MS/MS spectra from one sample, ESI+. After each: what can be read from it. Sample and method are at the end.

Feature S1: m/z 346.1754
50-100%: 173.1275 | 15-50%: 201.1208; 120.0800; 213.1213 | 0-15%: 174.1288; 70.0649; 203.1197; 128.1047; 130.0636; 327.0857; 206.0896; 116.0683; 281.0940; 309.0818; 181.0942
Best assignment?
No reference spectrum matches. Formula: undetermined. Low-mass fragments fit 120.0800 C8H10N+, 70.0649 C4H8N+. Commonly read as 120.0800 (phenylalanine immonium), though other structures fit. Retention 256 s.

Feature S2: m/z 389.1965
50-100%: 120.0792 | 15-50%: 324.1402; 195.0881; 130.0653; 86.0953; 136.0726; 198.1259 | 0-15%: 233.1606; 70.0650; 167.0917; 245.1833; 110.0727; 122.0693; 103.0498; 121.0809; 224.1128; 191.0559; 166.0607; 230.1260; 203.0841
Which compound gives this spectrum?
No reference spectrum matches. Formula: undetermined. Low-mass fragments fit 130.0653 C9H8N+, 103.0498 C3H7N2O2+, 70.0650 C4H8N+. Commonly read as 130.0653 (indole methylene), though other structures fit. Retention 259 s.

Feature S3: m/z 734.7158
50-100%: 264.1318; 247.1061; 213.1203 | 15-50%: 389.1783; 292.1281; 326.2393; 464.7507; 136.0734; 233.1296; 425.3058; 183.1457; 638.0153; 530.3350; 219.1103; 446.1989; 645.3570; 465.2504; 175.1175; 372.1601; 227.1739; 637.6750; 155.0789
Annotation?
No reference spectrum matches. Formula: undetermined. Retention 257 s.

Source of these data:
Source given for the study: food metagenome
MS platform: maXis
Material: food
Method: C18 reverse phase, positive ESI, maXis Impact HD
Extract: ethanol-water
Title: GFOP - Food - Plate1-26;28
